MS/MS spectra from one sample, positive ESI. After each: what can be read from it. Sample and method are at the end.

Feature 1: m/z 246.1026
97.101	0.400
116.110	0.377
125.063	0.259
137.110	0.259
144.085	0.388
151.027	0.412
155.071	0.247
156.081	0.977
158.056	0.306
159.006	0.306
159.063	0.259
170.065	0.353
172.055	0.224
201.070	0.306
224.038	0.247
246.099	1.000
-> By mass alone: 156.081 C11H10N+. Observed at 118 s.

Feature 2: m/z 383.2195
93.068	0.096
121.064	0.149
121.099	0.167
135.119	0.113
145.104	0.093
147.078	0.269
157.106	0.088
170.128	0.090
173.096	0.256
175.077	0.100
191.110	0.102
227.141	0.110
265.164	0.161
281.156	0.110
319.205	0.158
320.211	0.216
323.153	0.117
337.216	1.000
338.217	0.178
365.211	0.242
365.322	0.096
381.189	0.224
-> Composition C24H31O4+; not identified further. A better scan would help confirm this. Observed at 270 s.
Assigned peaks: m/z 121.064 C8H9O+ | m/z 173.096 C12H13O+ | m/z 227.141 C16H19O+ (loss of C8H12O3) | m/z 319.205 C23H27O+ (loss of CH2O2 + H2O) | m/z 320.211 C23H28O+• | m/z 337.216 C23H29O2+ (loss of CH2O2) | m/z 365.211 C24H29O3+ (loss of H2O)

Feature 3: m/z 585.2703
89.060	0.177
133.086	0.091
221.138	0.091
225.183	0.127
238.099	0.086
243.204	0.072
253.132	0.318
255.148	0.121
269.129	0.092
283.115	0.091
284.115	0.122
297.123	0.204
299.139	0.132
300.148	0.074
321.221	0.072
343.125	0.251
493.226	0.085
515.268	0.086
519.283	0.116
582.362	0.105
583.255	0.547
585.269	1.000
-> By mass alone: 89.060 C4H9O2+. Commonly read as 89.060 (polyethylene glycol unit), though other structures fit. Observed at 281 s.

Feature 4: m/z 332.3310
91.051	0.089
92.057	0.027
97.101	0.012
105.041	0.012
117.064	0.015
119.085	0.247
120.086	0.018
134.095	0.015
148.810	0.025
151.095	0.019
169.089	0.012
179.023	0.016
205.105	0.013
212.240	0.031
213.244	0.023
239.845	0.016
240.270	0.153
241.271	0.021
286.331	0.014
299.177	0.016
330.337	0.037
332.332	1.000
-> By mass alone: 134.095 C9H12N+, 119.085 C9H11+. Observed at 403 s.

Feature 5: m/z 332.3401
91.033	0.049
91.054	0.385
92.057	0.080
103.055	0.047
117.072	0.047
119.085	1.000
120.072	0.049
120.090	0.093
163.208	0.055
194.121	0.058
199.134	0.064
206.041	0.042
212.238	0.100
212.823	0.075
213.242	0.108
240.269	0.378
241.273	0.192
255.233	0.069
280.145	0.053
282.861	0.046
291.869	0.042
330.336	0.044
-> By mass alone: 119.085 C9H11+, 91.054 C7H7+. Commonly read as 91.054 (benzyl or tropylium), though other structures fit. Observed at 422 s.

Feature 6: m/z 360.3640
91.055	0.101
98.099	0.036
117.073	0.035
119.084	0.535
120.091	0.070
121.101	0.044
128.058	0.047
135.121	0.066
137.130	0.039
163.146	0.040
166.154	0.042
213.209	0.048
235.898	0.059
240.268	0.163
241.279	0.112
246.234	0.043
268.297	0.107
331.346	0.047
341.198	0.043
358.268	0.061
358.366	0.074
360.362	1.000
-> Best ion formula, uncertain: C25H46N+. Observed at 437 s.

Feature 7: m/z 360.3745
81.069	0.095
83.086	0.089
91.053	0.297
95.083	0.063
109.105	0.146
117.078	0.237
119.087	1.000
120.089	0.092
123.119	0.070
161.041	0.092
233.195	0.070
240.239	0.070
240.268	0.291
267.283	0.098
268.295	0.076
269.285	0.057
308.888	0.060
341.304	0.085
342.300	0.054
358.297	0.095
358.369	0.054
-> By mass alone: 83.086 C6H11+, 81.069 C6H9+. Observed at 469 s.

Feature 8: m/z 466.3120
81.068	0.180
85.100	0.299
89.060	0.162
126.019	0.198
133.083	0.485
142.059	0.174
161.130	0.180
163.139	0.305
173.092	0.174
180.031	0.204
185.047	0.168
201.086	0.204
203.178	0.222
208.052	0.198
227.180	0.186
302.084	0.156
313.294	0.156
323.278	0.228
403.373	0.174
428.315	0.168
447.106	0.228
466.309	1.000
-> By mass alone: 126.019 C5H4NO3+, 89.060 C4H9O2+. Commonly read as 89.060 (polyethylene glycol unit), though other structures fit. Observed at 499 s.

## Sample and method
Source: Homo sapiens
Acquired on: maXis
Study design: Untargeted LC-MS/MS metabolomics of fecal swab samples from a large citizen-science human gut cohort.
Material: feces
Extract: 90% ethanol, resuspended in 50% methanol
Data set: AmericanGut3K dataset
